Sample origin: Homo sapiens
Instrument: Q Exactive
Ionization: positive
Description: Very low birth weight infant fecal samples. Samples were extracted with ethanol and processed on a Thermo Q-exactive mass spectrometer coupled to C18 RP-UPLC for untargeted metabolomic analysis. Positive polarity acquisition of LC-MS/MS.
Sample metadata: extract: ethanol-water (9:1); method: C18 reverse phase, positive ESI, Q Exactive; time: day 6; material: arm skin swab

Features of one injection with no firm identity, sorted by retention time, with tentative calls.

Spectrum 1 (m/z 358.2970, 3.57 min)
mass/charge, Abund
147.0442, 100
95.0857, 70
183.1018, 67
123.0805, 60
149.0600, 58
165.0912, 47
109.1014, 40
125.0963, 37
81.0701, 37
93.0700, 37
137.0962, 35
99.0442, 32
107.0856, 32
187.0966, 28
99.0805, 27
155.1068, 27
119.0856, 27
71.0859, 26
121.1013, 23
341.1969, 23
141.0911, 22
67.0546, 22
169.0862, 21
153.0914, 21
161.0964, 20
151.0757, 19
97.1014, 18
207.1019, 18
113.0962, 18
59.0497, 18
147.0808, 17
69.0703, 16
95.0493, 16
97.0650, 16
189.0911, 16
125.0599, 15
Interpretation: Tentative composition C20H40NO4+. This scan alone may not settle the call. Confidence 0.81.
Annotated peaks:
- 59.0497 C3H7O+
- 67.0546 C5H7+
- 69.0703 C5H9+
- 71.0859 C5H11+
- 81.0701 C6H9+
- 93.0700 C7H9+
- 95.0493 C6H7O+
- 95.0857 C7H11+
- 97.0650 C6H9O+
- 97.1014 C7H13+
- 99.0442 C5H7O2+
- 99.0805 C6H11O+
- 107.0856 C8H11+
- 109.1014 C8H13+
- 113.0962 C7H13O+
- 119.0856 C9H11+
- 121.1013 C9H13+
- 125.0599 C7H9O2+
- 125.0963 C8H13O+
- 137.0962 C9H13O+
- 141.0911 C8H13O2+
- 147.0808 C10H11O+
- 149.0600 C9H9O2+
- 151.0757 C9H11O2+
- 153.0914 C9H13O2+
- 155.1068 C9H15O2+
- 161.0964 C11H13O+
- 165.0912 C10H13O2+
- 169.0862 C9H13O3+
- 183.1018 C10H15O3+
- 187.0966 C9H15O4+

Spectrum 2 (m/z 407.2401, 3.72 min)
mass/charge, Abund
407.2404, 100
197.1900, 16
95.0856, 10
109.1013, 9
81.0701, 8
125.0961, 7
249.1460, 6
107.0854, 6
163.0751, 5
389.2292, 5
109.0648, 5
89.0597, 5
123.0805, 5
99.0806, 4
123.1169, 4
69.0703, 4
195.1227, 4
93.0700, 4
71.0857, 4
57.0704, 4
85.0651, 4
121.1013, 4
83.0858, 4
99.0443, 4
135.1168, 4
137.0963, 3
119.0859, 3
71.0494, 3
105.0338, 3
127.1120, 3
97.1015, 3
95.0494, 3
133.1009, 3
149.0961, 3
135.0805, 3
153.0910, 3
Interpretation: Tentative composition C21H36NaO6+. Confidence 0.64.
Annotated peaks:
- 57.0704 C4H9+
- 69.0703 C5H9+
- 71.0494 C4H7O+
- 71.0857 C5H11+
- 81.0701 C6H9+
- 83.0858 C6H11+
- 85.0651 C5H9O+
- 93.0700 C7H9+
- 95.0494 C6H7O+
- 95.0856 C7H11+
- 97.1015 C7H13+
- 99.0443 C5H7O2+
- 99.0806 C6H11O+
- 105.0338 C7H5O+
- 107.0854 C8H11+
- 109.0648 C7H9O+
- 109.1013 C8H13+
- 119.0859 C9H11+
- 121.1013 C9H13+
- 123.1169 C9H15+
- 125.0961 C8H13O+
- 127.1120 C8H15O+
- 133.1009 C10H13+
- 135.0805 C9H11O+
- 135.1168 C10H15+
- 137.0963 C9H13O+
- 149.0961 C10H13O+
- 153.0910 C9H13O2+
- 163.0751 C10H11O2+
- 195.1227 C8H19O5+
- 197.1900 C13H25O+
- 249.1460 C13H22NaO3+
- 389.2292 C21H34NaO5+ loss of H2O
- 407.2404 C21H36NaO6+ precursor

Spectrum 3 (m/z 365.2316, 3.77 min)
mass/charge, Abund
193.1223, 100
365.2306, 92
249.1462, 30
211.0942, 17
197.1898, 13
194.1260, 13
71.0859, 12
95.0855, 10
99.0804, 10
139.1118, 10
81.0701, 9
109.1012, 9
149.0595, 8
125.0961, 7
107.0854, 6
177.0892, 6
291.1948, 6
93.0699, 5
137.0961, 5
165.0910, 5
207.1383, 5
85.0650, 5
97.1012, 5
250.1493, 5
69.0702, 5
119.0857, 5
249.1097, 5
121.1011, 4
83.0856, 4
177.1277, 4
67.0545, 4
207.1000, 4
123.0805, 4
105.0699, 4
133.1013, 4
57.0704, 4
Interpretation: Tentative composition C21H33O5+. This scan alone may not settle the call. Confidence 0.88.
Annotated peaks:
- 67.0545 C5H7+
- 69.0702 C5H9+
- 71.0859 C5H11+
- 81.0701 C6H9+
- 83.0856 C6H11+
- 85.0650 C5H9O+
- 93.0699 C7H9+
- 95.0855 C7H11+
- 97.1012 C7H13+
- 99.0804 C6H11O+
- 107.0854 C8H11+
- 109.1012 C8H13+
- 119.0857 C9H11+
- 121.1011 C9H13+
- 125.0961 C8H13O+
- 137.0961 C9H13O+
- 139.1118 C9H15O+
- 149.0595 C9H9O2+
- 165.0910 C10H13O2+
- 177.1277 C12H17O+
- 193.1223 C12H17O2+
- 197.1898 C13H25O+
- 207.1383 C13H19O2+
- 291.1948 C18H27O3+ loss of C3H6O2
- 365.2306 C21H33O5+ precursor

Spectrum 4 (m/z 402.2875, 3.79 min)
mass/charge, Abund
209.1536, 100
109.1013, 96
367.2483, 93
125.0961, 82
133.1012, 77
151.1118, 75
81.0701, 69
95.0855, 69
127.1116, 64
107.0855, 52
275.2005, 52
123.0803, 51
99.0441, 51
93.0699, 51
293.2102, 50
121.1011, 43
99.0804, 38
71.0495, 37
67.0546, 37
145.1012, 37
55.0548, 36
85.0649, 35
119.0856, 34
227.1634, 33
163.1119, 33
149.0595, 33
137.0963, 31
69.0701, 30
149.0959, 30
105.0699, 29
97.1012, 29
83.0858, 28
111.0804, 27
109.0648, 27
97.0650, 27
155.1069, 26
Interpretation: Ion C21H40NO6+, likely [M+NH4]+ of C21H36O6; structure open. Confidence 0.81.
Ranked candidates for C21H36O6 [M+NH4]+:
- CCC1OC(=O)C(C)C(=O)C(C)C(O)C(C)CC(C)C(=O)C(C)C(O)C1C 0.14
- CCCC1OC(=O)C(C)C(O)C(C)C(=O)C(C)CCC(=O)C(C)C(O)C1C 0.09
- something else 0.77
Annotated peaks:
- 55.0548 C4H7+
- 67.0546 C5H7+
- 69.0701 C5H9+
- 71.0495 C4H7O+
- 81.0701 C6H9+
- 83.0858 C6H11+
- 85.0649 C5H9O+
- 93.0699 C7H9+
- 95.0855 C7H11+
- 97.0650 C6H9O+
- 97.1012 C7H13+
- 99.0441 C5H7O2+
- 99.0804 C6H11O+
- 105.0699 C8H9+
- 107.0855 C8H11+
- 109.0648 C7H9O+
- 109.1013 C8H13+
- 111.0804 C7H11O+
- 119.0856 C9H11+
- 121.1011 C9H13+
- 125.0961 C8H13O+
- 127.1116 C8H15O+
- 133.1012 C10H13+
- 137.0963 C9H13O+
- 145.1012 C11H13+
- 149.0595 C9H9O2+
- 149.0959 C10H13O+
- 151.1118 C10H15O+
- 155.1069 C9H15O2+
- 163.1119 C11H15O+
- 209.1536 C13H21O2+
- 227.1634 C13H23O3+
- 275.2005 C18H27O2+
- 293.2102 C18H29O3+
- 367.2483 C21H35O5+ loss of H2O + NH3

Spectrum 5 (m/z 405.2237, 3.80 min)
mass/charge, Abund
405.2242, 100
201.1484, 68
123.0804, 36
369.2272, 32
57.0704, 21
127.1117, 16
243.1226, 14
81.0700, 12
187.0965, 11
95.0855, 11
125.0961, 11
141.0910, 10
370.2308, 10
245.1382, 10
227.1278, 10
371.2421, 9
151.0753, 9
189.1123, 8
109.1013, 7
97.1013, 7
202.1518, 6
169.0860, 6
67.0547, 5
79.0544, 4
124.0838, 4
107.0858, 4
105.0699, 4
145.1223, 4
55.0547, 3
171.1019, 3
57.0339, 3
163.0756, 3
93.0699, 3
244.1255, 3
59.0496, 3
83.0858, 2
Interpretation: Tentative composition C21H34NaO6+. Another ion of the same compound would help confirm this. Confidence 0.65.
Annotated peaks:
- 55.0547 C4H7+
- 57.0339 C3H5O+
- 57.0704 C4H9+
- 67.0547 C5H7+
- 79.0544 C6H7+
- 81.0700 C6H9+
- 93.0699 C7H9+
- 95.0855 C7H11+
- 97.1013 C7H13+
- 105.0699 C8H9+
- 107.0858 C8H11+
- 109.1013 C8H13+
- 125.0961 C8H13O+
- 127.1117 C8H15O+
- 141.0910 C8H13O2+
- 145.1223 C8H17O2+
- 151.0753 C9H11O2+
- 163.0756 C10H11O2+
- 169.0860 C9H13O3+
- 171.1019 C9H15O3+
- 187.0965 C9H15O4+
- 189.1123 C9H17O4+
- 201.1484 C11H21O3+
- 227.1278 C12H19O4+
- 243.1226 C12H19O5+
- 245.1382 C12H21O5+
- 405.2242 C21H34NaO6+ precursor

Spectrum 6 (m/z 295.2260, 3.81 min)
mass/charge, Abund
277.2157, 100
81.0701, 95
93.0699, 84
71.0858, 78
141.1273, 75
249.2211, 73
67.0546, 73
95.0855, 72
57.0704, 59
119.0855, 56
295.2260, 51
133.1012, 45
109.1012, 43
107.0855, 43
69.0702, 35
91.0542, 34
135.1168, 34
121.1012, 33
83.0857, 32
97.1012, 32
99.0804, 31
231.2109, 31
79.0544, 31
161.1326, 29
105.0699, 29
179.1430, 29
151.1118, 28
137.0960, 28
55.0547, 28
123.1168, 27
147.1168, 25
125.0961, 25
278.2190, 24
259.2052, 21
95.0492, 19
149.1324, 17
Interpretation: Tentatively the lipid FA 18:3;O (C18H30O3, [M+H]+). Confidence 0.54.
Annotated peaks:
- 55.0547 C4H7+
- 57.0704 C4H9+
- 67.0546 C5H7+
- 69.0702 C5H9+
- 71.0858 C5H11+
- 79.0544 C6H7+
- 81.0701 C6H9+
- 83.0857 C6H11+
- 91.0542 C7H7+
- 93.0699 C7H9+
- 95.0492 C6H7O+
- 95.0855 C7H11+
- 97.1012 C7H13+
- 99.0804 C6H11O+
- 105.0699 C8H9+
- 107.0855 C8H11+
- 109.1012 C8H13+
- 119.0855 C9H11+
- 121.1012 C9H13+
- 123.1168 C9H15+
- 125.0961 C8H13O+
- 133.1012 C10H13+
- 135.1168 C10H15+
- 137.0960 C9H13O+
- 141.1273 C9H17O+
- 147.1168 C11H15+
- 149.1324 C11H17+
- 151.1118 C10H15O+
- 161.1326 C12H17+
- 179.1430 C12H19O+
- 231.2109 C17H27+ loss of CH2O2 + H2O
- 249.2211 C17H29O+ loss of CH2O2
- 259.2052 C18H27O+ loss of 2 H2O
- 277.2157 C18H29O2+ loss of H2O
- 295.2260 C18H31O3+ precursor

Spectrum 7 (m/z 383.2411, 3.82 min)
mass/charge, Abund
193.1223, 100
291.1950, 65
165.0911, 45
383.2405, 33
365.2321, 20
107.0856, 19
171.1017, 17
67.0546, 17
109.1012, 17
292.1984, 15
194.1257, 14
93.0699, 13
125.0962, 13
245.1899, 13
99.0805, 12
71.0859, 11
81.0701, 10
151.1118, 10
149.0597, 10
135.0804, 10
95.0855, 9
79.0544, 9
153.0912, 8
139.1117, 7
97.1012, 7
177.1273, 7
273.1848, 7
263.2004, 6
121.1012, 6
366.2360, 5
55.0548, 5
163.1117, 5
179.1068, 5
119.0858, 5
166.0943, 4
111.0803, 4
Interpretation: Ion C21H35O6+, likely [M+H]+ of C21H34O6; structure open. This scan alone may not settle the call. Confidence 0.70.
Annotated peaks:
- 55.0548 C4H7+
- 67.0546 C5H7+
- 71.0859 C5H11+
- 79.0544 C6H7+
- 81.0701 C6H9+
- 93.0699 C7H9+
- 95.0855 C7H11+
- 97.1012 C7H13+
- 99.0805 C6H11O+
- 107.0856 C8H11+
- 109.1012 C8H13+
- 111.0803 C7H11O+
- 119.0858 C9H11+
- 121.1012 C9H13+
- 125.0962 C8H13O+
- 135.0804 C9H11O+
- 139.1117 C9H15O+
- 149.0597 C9H9O2+
- 151.1118 C10H15O+
- 153.0912 C9H13O2+
- 163.1117 C11H15O+
- 165.0911 C10H13O2+
- 171.1017 C9H15O3+
- 177.1273 C12H17O+
- 179.1068 C11H15O2+
- 193.1223 C12H17O2+
- 245.1899 C17H25O+
- 263.2004 C17H27O2+
- 273.1848 C18H25O2+
- 291.1950 C18H27O3+ loss of C3H8O3
- 365.2321 C21H33O5+ loss of H2O
- 383.2405 C21H35O6+ precursor

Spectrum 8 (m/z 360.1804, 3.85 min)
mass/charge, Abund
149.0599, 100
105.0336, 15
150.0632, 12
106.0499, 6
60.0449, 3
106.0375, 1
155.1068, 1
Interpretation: Tentative composition C20H26NO5+. Confidence 0.53.
Annotated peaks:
- 105.0336 C7H5O+
- 106.0499 C3H8NO3+
- 149.0599 C9H9O2+

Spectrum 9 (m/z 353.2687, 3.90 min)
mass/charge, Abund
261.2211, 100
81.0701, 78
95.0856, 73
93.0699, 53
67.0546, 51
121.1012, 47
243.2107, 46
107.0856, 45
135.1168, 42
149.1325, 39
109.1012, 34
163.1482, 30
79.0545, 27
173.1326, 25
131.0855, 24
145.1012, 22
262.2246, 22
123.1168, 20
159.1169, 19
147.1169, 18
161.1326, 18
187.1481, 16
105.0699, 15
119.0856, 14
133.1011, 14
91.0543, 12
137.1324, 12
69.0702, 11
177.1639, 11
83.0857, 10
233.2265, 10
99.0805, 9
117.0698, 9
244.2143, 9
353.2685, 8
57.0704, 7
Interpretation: Tentatively the lipid MG 18:3 (C21H36O4, [M+H]+). Confidence 0.57.
Annotated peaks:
- 57.0704 C4H9+
- 67.0546 C5H7+
- 69.0702 C5H9+
- 79.0545 C6H7+
- 81.0701 C6H9+
- 83.0857 C6H11+
- 91.0543 C7H7+
- 93.0699 C7H9+
- 95.0856 C7H11+
- 99.0805 C6H11O+
- 105.0699 C8H9+
- 107.0856 C8H11+
- 109.1012 C8H13+
- 117.0698 C9H9+
- 119.0856 C9H11+
- 121.1012 C9H13+
- 123.1168 C9H15+
- 131.0855 C10H11+
- 133.1011 C10H13+
- 135.1168 C10H15+
- 137.1324 C10H17+
- 145.1012 C11H13+
- 147.1169 C11H15+
- 149.1325 C11H17+
- 159.1169 C12H15+
- 161.1326 C12H17+
- 163.1482 C12H19+
- 173.1326 C13H17+
- 177.1639 C13H21+
- 187.1481 C14H19+
- 233.2265 C17H29+
- 243.2107 C18H27+
- 261.2211 C18H29O+ loss of C3H8O3
- 353.2685 C21H37O4+ precursor

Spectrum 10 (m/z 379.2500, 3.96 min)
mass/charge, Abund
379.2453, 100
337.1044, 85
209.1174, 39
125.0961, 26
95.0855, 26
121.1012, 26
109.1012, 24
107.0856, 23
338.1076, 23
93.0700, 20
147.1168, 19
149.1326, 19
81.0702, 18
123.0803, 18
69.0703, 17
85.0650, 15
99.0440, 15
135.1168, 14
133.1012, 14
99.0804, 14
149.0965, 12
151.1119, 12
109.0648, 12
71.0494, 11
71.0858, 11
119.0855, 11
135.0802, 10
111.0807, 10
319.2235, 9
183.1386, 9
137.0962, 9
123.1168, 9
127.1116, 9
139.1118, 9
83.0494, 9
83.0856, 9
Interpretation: Tentative composition C22H35O5+. This scan alone may not settle the call. Confidence 0.77.
Annotated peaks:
- 69.0703 C5H9+
- 71.0494 C4H7O+
- 71.0858 C5H11+
- 81.0702 C6H9+
- 83.0494 C5H7O+
- 83.0856 C6H11+
- 85.0650 C5H9O+
- 93.0700 C7H9+
- 95.0855 C7H11+
- 99.0440 C5H7O2+
- 99.0804 C6H11O+
- 107.0856 C8H11+
- 109.0648 C7H9O+
- 109.1012 C8H13+
- 111.0807 C7H11O+
- 119.0855 C9H11+
- 121.1012 C9H13+
- 123.1168 C9H15+
- 125.0961 C8H13O+
- 127.1116 C8H15O+
- 133.1012 C10H13+
- 135.0802 C9H11O+
- 135.1168 C10H15+
- 137.0962 C9H13O+
- 139.1118 C9H15O+
- 147.1168 C11H15+
- 149.0965 C10H13O+
- 149.1326 C11H17+
- 151.1119 C10H15O+
- 183.1386 C11H19O2+
- 209.1174 C12H17O3+
- 379.2453 C22H35O5+ precursor

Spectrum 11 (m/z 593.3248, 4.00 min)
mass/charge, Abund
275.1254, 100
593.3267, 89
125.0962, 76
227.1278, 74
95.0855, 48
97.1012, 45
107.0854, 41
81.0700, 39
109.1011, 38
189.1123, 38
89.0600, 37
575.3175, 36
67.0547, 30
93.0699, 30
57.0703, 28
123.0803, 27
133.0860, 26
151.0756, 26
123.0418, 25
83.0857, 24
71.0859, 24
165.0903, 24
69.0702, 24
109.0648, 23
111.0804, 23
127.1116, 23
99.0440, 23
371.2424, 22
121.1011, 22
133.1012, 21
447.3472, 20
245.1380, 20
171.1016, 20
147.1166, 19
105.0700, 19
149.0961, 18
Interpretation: Tentative composition C30H50NaO10+. Another ion of the same compound would help confirm this. Confidence 0.72.
Annotated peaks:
- 57.0703 C4H9+
- 67.0547 C5H7+
- 69.0702 C5H9+
- 71.0859 C5H11+
- 81.0700 C6H9+
- 83.0857 C6H11+
- 89.0600 C4H9O2+
- 93.0699 C7H9+
- 95.0855 C7H11+
- 97.1012 C7H13+
- 99.0440 C5H7O2+
- 105.0700 C8H9+
- 107.0854 C8H11+
- 109.0648 C7H9O+
- 109.1011 C8H13+
- 111.0804 C7H11O+
- 121.1011 C9H13+
- 123.0418 C5H8NaO2+
- 125.0962 C8H13O+
- 127.1116 C8H15O+
- 133.0860 C6H13O3+
- 133.1012 C10H13+
- 147.1166 C11H15+
- 149.0961 C10H13O+
- 151.0756 C9H11O2+
- 165.0903 C10H13O2+
- 171.1016 C9H15O3+
- 189.1123 C9H17O4+
- 227.1278 C12H19O4+
- 245.1380 C12H21O5+
- 275.1254 C14H20NaO4+
- 575.3175 C30H48NaO9+ loss of H2O
- 593.3267 C30H50NaO10+ precursor

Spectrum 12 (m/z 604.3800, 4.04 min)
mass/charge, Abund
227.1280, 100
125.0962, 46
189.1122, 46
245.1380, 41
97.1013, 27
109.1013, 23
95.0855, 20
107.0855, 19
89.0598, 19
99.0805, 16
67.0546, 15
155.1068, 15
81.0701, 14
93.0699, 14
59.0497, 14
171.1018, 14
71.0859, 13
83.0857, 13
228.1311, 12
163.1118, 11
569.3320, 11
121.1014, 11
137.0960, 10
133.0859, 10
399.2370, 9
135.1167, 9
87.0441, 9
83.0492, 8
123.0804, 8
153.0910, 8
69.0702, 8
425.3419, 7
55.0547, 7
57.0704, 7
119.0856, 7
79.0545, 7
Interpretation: [M+NH4]+ of C34H50O8; best candidate, uncertain: Cc1cc(CCC(=O)OCCOCCOCCOC(=O)CCc2cc(C)c(O)c(C(C)(C)C)c2)cc(C(C)(C)C)c1O. This scan alone may not settle the call. Confidence 0.59.
Ranked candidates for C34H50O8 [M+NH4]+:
- Cc1cc(CCC(=O)OCCOCCOCCOC(=O)CCc2cc(C)c(O)c(C(C)(C)C)c2)cc(C(C)(C)C)c1O 0.59
- something else 0.41
Annotated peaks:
- 55.0547 C4H7+
- 57.0704 C4H9+
- 59.0497 C3H7O+
- 67.0546 C5H7+
- 69.0702 C5H9+
- 71.0859 C5H11+
- 79.0545 C6H7+
- 81.0701 C6H9+
- 83.0492 C5H7O+
- 83.0857 C6H11+
- 87.0441 C4H7O2+
- 93.0699 C7H9+
- 95.0855 C7H11+
- 97.1013 C7H13+
- 99.0805 C6H11O+
- 107.0855 C8H11+
- 109.1013 C8H13+
- 119.0856 C9H11+
- 121.1014 C9H13+
- 125.0962 C8H13O+
- 135.1167 C10H15+
- 137.0960 C9H13O+
- 153.0910 C9H13O2+
- 155.1068 C9H15O2+
- 163.1118 C11H15O+
- 171.1018 C9H15O3+
- 189.1122 C9H17O4+
- 227.1280 C12H19O4+
- 245.1380 C12H21O5+
- 399.2370 C21H35O7+
- 425.3419 C29H45O2+

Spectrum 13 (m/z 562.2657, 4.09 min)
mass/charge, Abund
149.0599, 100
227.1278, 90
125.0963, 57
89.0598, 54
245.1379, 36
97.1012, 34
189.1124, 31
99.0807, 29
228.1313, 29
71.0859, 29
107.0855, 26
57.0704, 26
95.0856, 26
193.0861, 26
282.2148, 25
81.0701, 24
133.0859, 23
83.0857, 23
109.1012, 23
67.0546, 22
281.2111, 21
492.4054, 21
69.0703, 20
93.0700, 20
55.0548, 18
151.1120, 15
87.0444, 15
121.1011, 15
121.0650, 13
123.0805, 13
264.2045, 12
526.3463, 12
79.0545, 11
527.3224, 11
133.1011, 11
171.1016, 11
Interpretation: Tentative composition C29H40NO10+. Confidence 0.57.
Annotated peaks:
- 55.0548 C4H7+
- 57.0704 C4H9+
- 67.0546 C5H7+
- 69.0703 C5H9+
- 71.0859 C5H11+
- 79.0545 C6H7+
- 81.0701 C6H9+
- 83.0857 C6H11+
- 87.0444 C4H7O2+
- 89.0598 C4H9O2+
- 93.0700 C7H9+
- 95.0856 C7H11+
- 97.1012 C7H13+
- 99.0807 C6H11O+
- 107.0855 C8H11+
- 109.1012 C8H13+
- 121.0650 C8H9O+
- 121.1011 C9H13+
- 125.0963 C8H13O+
- 133.0859 C6H13O3+
- 133.1011 C10H13+
- 149.0599 C9H9O2+
- 151.1120 C10H15O+
- 171.1016 C9H15O3+
- 189.1124 C9H17O4+
- 193.0861 C11H13O3+
- 227.1278 C12H19O4+
- 245.1379 C12H21O5+
- 281.2111 C17H29O3+

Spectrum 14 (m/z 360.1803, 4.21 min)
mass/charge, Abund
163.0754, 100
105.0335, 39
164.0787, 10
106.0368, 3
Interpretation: [M+NH4]+ of C20H22O5; best candidate, uncertain: Di(propylene glycol) dibenzoate, CC(COCC(C)OC(=O)c1ccccc1)OC(=O)c1ccccc1. Confidence 0.63.
Ranked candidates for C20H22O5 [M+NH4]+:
- Di(propylene glycol) dibenzoate, CC(COCC(C)OC(=O)c1ccccc1)OC(=O)c1ccccc1 0.63
- 2-(2-benzoyloxypropoxy)propyl benzoate, CC(COC(=O)c1ccccc1)OCC(C)OC(=O)c1ccccc1 0.14
- 2-(1-benzoyloxypropan-2-yloxy)propyl benzoate, CC(COC(=O)c1ccccc1)OC(C)COC(=O)c1ccccc1 0.06
- 3-(3-benzoyloxypropoxy)propyl benzoate, O=C(OCCCOCCCOC(=O)c1ccccc1)c1ccccc1 0.04
- something else 0.13
Annotated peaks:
- 105.0335 C7H5O+
- 163.0754 C10H11O2+

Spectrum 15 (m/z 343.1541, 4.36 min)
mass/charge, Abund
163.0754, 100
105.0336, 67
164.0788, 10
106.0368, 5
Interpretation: [M+H]+ of C20H22O5; best candidate, uncertain: Di(propylene glycol) dibenzoate, CC(COCC(C)OC(=O)c1ccccc1)OC(=O)c1ccccc1. Confidence 0.61.
Ranked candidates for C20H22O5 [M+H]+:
- Di(propylene glycol) dibenzoate, CC(COCC(C)OC(=O)c1ccccc1)OC(=O)c1ccccc1 0.61
- 2-(2-benzoyloxypropoxy)propyl benzoate, CC(COC(=O)c1ccccc1)OCC(C)OC(=O)c1ccccc1 0.11
- 3-(3-benzoyloxypropoxy)propyl benzoate, O=C(OCCCOCCCOC(=O)c1ccccc1)c1ccccc1 0.10
- 2-(1-benzoyloxypropan-2-yloxy)propyl benzoate, CC(COC(=O)c1ccccc1)OC(C)COC(=O)c1ccccc1 0.09
- something else 0.09
Annotated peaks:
- 105.0336 C7H5O+
- 163.0754 C10H11O2+

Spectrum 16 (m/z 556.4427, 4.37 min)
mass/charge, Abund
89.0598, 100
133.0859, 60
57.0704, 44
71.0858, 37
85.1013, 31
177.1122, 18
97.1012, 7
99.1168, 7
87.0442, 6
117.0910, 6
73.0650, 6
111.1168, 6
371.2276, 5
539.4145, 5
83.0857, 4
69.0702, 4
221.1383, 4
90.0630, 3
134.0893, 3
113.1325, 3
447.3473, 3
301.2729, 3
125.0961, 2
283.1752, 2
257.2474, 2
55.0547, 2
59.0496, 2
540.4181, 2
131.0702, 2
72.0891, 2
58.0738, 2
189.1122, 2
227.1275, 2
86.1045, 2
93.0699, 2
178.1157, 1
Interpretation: [M+NH4]+ of C28H58O9; probably Octaethylene glycol monododecyl ether, CCCCCCCCCCCCOCCOCCOCCOCCOCCOCCOCCOCCO or a near isomer. Confidence 0.73.
Ranked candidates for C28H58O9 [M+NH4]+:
- Octaethylene glycol monododecyl ether, CCCCCCCCCCCCOCCOCCOCCOCCOCCOCCOCCOCCO 0.73
- something else 0.27
Annotated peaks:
- 57.0704 C4H9+
- 69.0702 C5H9+
- 71.0858 C5H11+
- 73.0650 C4H9O+
- 83.0857 C6H11+
- 85.1013 C6H13+
- 87.0442 C4H7O2+
- 89.0598 C4H9O2+
- 97.1012 C7H13+
- 99.1168 C7H15+
- 111.1168 C8H15+
- 117.0910 C6H13O2+
- 133.0859 C6H13O3+
- 177.1122 C8H17O4+
- 371.2276 C16H35O9+
- 539.4145 C28H59O9+ loss of NH3
